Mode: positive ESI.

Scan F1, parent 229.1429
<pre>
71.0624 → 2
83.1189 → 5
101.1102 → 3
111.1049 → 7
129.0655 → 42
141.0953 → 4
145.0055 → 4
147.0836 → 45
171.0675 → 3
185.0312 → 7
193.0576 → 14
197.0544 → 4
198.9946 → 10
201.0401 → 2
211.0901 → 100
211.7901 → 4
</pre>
Ion formula probably C12H21O4+. This scan alone may not settle the call. Much of the strong signal is not assigned to this ion. Elutes at 8.4 min.

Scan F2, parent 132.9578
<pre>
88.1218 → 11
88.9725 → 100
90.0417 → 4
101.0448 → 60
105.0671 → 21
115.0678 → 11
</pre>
Reads as inorganic or metal-containing ion. This scan alone may not settle the call. Elutes at 8.3 min.

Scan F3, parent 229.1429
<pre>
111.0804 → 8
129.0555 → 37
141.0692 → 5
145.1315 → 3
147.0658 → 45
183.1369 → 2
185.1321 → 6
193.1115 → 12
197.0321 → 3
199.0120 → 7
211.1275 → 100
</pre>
Ion formula probably C12H21O4+. This scan alone may not settle the call. Much of the strong signal is not assigned to this ion. Elutes at 8.3 min.

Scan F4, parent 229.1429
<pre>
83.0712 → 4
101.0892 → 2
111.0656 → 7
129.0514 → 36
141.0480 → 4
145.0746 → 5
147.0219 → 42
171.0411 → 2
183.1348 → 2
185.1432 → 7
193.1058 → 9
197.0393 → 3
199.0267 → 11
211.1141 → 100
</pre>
Ion formula probably C12H21O4+. This scan alone may not settle the call. Much of the strong signal is not assigned to this ion. Elutes at 8.4 min.

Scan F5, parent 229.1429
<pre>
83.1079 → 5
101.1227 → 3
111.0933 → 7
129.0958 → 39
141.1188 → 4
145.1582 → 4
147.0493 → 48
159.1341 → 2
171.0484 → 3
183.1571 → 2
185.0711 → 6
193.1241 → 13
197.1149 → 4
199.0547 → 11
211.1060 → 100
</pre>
Ion formula probably C12H21O4+. This scan alone may not settle the call. Much of the strong signal is not assigned to this ion. Elutes at 8.4 min.

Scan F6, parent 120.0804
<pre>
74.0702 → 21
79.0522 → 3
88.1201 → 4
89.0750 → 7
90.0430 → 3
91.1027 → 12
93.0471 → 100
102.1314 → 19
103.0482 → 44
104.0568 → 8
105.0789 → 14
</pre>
Ion formula probably C8H10N+. This scan alone may not settle the call. Much of the strong signal is not assigned to this ion. Elutes at 8.3 min.

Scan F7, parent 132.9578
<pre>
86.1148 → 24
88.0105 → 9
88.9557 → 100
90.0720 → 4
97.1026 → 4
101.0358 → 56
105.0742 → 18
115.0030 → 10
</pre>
Reads as inorganic or metal-containing ion. This scan alone may not settle the call. Elutes at 8.4 min.

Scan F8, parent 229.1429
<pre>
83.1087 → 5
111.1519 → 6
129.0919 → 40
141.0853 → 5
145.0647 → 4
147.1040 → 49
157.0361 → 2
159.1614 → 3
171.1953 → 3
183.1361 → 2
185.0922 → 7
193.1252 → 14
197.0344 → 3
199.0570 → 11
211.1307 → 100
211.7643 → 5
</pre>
Ion formula probably C12H21O4+. This scan alone may not settle the call. Elutes at 8.4 min.

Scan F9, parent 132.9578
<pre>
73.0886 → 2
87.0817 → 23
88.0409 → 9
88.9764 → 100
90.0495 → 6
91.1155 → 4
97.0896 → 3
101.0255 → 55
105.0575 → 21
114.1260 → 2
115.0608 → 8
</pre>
Reads as inorganic or metal-containing ion. This scan alone may not settle the call. Elutes at 8.4 min.

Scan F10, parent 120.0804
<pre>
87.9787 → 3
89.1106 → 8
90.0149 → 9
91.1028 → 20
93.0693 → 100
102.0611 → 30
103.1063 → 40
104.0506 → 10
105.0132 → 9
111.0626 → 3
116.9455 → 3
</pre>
Ion formula probably C8H10N+. This scan alone may not settle the call. Elutes at 8.4 min.
Peaks:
  93.0693 = C7H9+ loss of HCN
  104.0506 = C7H6N+ loss of CH4

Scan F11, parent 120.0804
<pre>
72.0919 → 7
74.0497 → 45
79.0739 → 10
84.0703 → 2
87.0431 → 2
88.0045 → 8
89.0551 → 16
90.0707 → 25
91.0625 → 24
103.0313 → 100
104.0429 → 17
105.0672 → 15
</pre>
Ion formula probably C8H10N+. This scan alone may not settle the call. Much of the strong signal is not assigned to this ion. Elutes at 8.4 min.

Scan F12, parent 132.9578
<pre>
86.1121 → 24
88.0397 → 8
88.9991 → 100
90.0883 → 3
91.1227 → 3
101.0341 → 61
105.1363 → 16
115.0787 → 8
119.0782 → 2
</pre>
Reads as inorganic or metal-containing ion. This scan alone may not settle the call. Elutes at 8.4 min.

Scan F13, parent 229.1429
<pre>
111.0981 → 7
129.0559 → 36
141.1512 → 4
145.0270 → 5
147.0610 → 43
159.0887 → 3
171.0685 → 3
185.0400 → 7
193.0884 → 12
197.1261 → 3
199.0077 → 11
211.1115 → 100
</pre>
The ion is C12H21O4+. This scan alone may not settle the call. Much of the strong signal is not assigned to this ion. Elutes at 8.4 min.

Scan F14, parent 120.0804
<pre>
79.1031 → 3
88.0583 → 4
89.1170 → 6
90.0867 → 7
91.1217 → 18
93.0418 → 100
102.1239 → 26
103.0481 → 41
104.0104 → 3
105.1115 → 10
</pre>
Ion formula probably C8H10N+. This scan alone may not settle the call. Much of the strong signal is not assigned to this ion. Elutes at 8.4 min.

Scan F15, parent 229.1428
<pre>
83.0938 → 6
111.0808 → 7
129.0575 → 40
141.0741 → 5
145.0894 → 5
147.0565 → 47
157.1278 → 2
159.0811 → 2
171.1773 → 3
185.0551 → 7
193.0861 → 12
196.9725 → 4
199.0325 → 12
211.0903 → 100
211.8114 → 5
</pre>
The ion is C12H21O4+. This scan alone may not settle the call. Much of the strong signal is not assigned to this ion. Elutes at 8.4 min.

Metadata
Sample origin: Homo sapiens
MS platform: LTQ Orbitrap Velos (Thermo Scientific)
Sample: material: maternal plasma
Data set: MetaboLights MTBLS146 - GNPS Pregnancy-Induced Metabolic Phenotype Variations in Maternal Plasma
Keywords: Homo sapiens
Repository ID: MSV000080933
